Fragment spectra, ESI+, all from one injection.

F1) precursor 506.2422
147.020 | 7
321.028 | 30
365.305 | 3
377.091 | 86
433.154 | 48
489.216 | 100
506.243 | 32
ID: Likely formula C23H38O7P2 ([M+NH4]+, ion C23H42NO7P2+). (p = 0.81). Retention time: 131 s.
Assigned peaks: 506.243: C23H42NO7P2+ (precursor); 489.216: C23H39O7P2+ (NH3 lost); 433.154: C19H31O7P2+ (C4H11N lost); 377.091: C15H23O7P2+ (C8H19N lost); 321.028: C11H15O7P2+ (C12H27N lost); 147.020: C5H8O3P+
Chance of each structure for C23H38O7P2 [M+NH4]+: CC(C)(C)c1cc(C(C)(C)C)c(OP2OCC3(CO2)COP(=O)(O)OC3)c(C(C)(C)C)c1 (in silico), p=18%; not listed, p=82%

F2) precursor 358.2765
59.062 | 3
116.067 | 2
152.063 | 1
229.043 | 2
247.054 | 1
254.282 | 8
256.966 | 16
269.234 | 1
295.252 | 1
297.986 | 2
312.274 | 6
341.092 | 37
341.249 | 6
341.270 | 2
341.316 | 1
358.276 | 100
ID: Ion formula probably C20H40NO2S+. Retention time: 141 s.

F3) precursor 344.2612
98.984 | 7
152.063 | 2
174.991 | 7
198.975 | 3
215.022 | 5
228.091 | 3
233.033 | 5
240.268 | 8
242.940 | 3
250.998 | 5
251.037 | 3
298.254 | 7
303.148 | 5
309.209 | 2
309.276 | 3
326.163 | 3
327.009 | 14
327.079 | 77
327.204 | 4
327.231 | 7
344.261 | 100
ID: Ion formula probably C19H38NO2S+. Retention time: 117 s.

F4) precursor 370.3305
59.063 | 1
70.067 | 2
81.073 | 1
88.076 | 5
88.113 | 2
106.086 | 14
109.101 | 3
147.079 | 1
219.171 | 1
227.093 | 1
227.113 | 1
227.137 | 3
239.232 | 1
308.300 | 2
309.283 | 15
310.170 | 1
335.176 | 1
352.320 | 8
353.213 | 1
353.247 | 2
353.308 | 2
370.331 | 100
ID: Ion formula probably C22H44NO3+. A better scan would help confirm this. (p = 0.75). Retention time: 148 s.
Assigned peaks: 370.331: C22H44NO3+ (precursor); 352.320: C22H42NO2+ (H2O lost); 109.101: C8H13+; 106.086: C4H12NO2+; 88.076: C4H10NO+

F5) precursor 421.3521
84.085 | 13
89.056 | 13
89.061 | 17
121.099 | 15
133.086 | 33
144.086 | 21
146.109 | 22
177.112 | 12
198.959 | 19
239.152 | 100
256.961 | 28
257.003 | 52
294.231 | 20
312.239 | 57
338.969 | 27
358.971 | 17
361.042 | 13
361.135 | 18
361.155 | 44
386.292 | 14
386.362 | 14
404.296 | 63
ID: Ion formula C23H49O6+; adduct and structure open. This ion alone may not settle the call. Retention time: 130 s.

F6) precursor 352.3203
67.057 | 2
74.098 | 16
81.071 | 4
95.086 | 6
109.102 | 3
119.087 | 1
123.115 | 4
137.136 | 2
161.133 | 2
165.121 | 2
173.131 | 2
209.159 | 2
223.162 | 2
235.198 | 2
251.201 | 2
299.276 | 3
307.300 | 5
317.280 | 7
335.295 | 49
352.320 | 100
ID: Ion formula C22H42NO2+; adduct and structure open. A better scan would help confirm this. (p = 0.94). Retention time: 127 s.
Assigned peaks: 352.320: C22H42NO2+ (precursor); 335.295: C22H39O2+ (NH3 lost); 307.300: C21H39O+ (CH3NO lost); 95.086: C7H11+

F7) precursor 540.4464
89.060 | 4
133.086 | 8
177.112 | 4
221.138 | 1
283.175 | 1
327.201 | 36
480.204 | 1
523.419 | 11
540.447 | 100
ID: Likely formula C28H58O8 ([M+NH4]+, ion C28H62NO8+). (p = 0.87). Retention time: 149 s.
Assigned peaks: 540.447: C28H62NO8+ (precursor); 523.419: C28H59O8+ (NH3 lost); 327.201: C14H31O8+
Chance of each structure for C28H58O8 [M+NH4]+: CCCCCCCCCCCCCCOCCOCCOCCOCCOCCOCCOCCO, p=26%; CCCCCCCCCCCCC(C)OCCOCCOCCOCCOCCOCCOCCO (in silico), p=6%; not listed, p=68%

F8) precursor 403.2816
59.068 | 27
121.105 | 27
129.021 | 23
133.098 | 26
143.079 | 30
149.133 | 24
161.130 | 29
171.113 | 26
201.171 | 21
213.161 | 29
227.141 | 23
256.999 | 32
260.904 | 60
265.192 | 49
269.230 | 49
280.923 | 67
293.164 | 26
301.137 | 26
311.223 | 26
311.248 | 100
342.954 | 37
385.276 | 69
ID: Small ions: 149.133 C11H17+. Retention time: 127 s.

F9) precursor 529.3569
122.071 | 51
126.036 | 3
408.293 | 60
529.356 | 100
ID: Likely formula C30H49N4O2S ([M]+, ion C30H49N4O2S+). Likely class: Diazines. (p = 0.88). Retention time: 118 s.
Assigned peaks: 529.356: C30H49N4O2S+ (precursor); 408.293: C24H42NO2S+ (C6H7N3 lost); 126.036: C6H8NS+; 122.071: C6H8N3+
Chance of each structure for C30H49N4O2S [M]+: CCCCCCCCC=CCCCCCCCC(=O)OCCc1sc[n+](Cc2cnc(C)nc2N)c1C (in silico), p=14%; not listed, p=86%

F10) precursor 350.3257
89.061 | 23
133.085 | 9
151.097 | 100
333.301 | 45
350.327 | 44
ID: [M+NH4]+ of C19H40O4; a weak lead is 2-[2-(2-tridecoxyethoxy)ethoxy]ethanol, CCCCCCCCCCCCCOCCOCCOCCO or something close to it. Likely class: Organooxygen compounds. (p = 0.51). Retention time: 138 s.
Assigned peaks: 350.327: C19H44NO4+ (precursor); 333.301: C19H41O4+ (NH3 lost); 151.097: C6H15O4+ (C13H29N lost)
Chance of each structure for C19H40O4 [M+NH4]+: 2-[2-(2-tridecoxyethoxy)ethoxy]ethanol, CCCCCCCCCCCCCOCCOCCOCCO, p=51%; not listed, p=49%

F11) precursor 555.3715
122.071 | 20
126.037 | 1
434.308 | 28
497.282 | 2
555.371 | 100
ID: Ion formula probably C32H51N4O2S+. Likely class: Diazines. (p = 0.68). Retention time: 139 s.
Assigned peaks: 555.371: C32H51N4O2S+ (precursor); 434.308: C26H44NO2S+ (C6H7N3 lost); 126.037: C6H8NS+; 122.071: C6H8N3+
Chance of each structure for C32H51N4O2S [M]+: CCCCCC=CCC=CCCCCCCCCCC(=O)OCCc1sc[n+](Cc2cnc(C)nc2N)c1C (in silico), p=11%; CCCCCC=CCC=CCCCCCCCCCC(=O)Nc1nc(C)ncc1C[n+]1csc(CCO)c1C (in silico), p=4%; not listed, p=85%

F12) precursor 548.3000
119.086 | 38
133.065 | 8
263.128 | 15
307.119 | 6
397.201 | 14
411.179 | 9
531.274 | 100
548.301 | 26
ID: Likely formula C33H38O6 ([M+NH4]+, ion C33H42NO6+). (p = 0.90). Retention time: 133 s.
Assigned peaks: 548.301: C33H42NO6+ (precursor); 531.274: C33H39O6+ (NH3 lost); 411.179: C24H27O6+ (C9H15N lost); 397.201: C24H29O5+ (C9H13NO lost); 307.119: C16H19O6+; 263.128: C15H19O4+; 133.065: C9H9O+; 119.086: C9H11+

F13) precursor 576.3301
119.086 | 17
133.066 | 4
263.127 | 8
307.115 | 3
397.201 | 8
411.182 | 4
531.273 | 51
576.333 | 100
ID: Precursor loses C2H7N to 531.273. Small ions: 119.086 C9H11+. Retention time: 133 s.

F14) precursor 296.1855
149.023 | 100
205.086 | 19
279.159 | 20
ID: [M+NH4]+ of C16H22O4; probably Dibutyl phthalate, CCCCOC(=O)c1ccccc1C(=O)OCCCC or a near isomer. Likely class: Benzene and substituted derivatives. (p = 0.90). Retention time: 143 s.
Assigned peaks: 279.159: C16H23O4+ (NH3 lost); 149.023: C8H5O3+ (C8H21NO lost)
Chance of each structure for C16H22O4 [M+NH4]+: Dibutyl phthalate, CCCCOC(=O)c1ccccc1C(=O)OCCCC, p=45%; Diisobutyl phthalate, CC(C)COC(=O)c1ccccc1C(=O)OCC(C)C, p=3%; not listed, p=52%

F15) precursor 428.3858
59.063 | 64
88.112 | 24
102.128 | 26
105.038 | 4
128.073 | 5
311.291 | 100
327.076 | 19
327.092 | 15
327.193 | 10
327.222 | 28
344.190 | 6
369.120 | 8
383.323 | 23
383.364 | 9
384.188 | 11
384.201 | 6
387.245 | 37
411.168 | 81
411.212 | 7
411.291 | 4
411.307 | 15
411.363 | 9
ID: Small ions: 102.128 C6H16N+, 88.112 C5H14N+. Retention time: 148 s.

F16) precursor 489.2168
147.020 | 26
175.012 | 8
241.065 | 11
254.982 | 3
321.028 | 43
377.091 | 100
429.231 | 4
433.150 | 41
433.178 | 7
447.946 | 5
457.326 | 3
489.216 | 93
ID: Ion formula probably C23H39O7P2+. This ion alone may not settle the call. (p = 0.76). Retention time: 133 s.
Assigned peaks: 489.216: C23H39O7P2+ (precursor); 433.150: C19H31O7P2+ (C4H8 lost); 377.091: C15H23O7P2+ (C8H16 lost); 321.028: C11H15O7P2+ (C12H24 lost); 147.020: C5H8O3P+

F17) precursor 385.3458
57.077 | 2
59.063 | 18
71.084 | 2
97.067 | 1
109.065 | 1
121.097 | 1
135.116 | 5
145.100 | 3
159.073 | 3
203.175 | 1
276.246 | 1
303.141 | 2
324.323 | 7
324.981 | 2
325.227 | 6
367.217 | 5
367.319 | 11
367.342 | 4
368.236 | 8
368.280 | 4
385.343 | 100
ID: Ion formula probably C27H45O+. A better scan would help confirm this. Retention time: 145 s.

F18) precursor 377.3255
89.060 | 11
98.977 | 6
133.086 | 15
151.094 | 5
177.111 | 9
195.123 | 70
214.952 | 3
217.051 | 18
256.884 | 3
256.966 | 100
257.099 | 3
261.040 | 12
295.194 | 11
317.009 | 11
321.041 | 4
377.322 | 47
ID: Likely formula C21H44O5 ([M+H]+, ion C21H45O5+). Retention time: 132 s.

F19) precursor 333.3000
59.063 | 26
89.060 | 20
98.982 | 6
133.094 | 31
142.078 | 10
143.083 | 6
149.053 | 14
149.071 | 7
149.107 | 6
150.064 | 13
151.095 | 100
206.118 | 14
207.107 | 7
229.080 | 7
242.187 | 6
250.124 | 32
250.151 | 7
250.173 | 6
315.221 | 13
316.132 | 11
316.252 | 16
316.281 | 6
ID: Ion formula C19H41O4+; adduct and structure open. This ion alone may not settle the call. Retention time: 137 s.

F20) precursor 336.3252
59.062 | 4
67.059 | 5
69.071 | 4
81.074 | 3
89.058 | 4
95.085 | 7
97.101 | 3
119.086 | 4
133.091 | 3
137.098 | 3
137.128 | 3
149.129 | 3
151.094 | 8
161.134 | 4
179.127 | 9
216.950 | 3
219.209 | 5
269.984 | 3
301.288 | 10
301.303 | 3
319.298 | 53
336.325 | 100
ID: Ion formula probably C22H42NO+. (p = 0.80). Retention time: 122 s.
Assigned peaks: 336.325: C22H42NO+ (precursor); 319.298: C22H39O+ (NH3 lost); 301.288: C22H37+ (H2O + NH3 lost); 219.209: C16H27+ (C6H15NO lost); 119.086: C9H11+; 97.101: C7H13+; 95.085: C7H11+

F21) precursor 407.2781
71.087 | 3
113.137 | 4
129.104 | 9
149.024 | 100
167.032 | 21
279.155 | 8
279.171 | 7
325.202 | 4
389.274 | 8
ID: Likely formula C24H38O5 ([M+H]+, ion C24H39O5+). Likely class: Benzene and substituted derivatives. A better scan would help confirm this. (p = 0.92). Retention time: 122 s.
Assigned peaks: 149.024: C8H5O3+

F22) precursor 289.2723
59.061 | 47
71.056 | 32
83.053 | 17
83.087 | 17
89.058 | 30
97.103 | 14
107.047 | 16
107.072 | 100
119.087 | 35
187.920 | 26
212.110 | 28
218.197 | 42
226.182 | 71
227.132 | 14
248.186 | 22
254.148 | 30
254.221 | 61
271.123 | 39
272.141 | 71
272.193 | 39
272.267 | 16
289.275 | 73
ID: Ion formula probably C17H37O3+. A better scan would help confirm this. Retention time: 142 s.

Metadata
Organism: Homo sapiens
Sample metadata: genotype: empty vector control; time: 24 h; medium: delipidated serum DMEM; method: positive mode QTOF lipidomics; material: cultured hepatoma cells; treatment: oleic acid 200 uM; strain: HuH-7 Lok
Project: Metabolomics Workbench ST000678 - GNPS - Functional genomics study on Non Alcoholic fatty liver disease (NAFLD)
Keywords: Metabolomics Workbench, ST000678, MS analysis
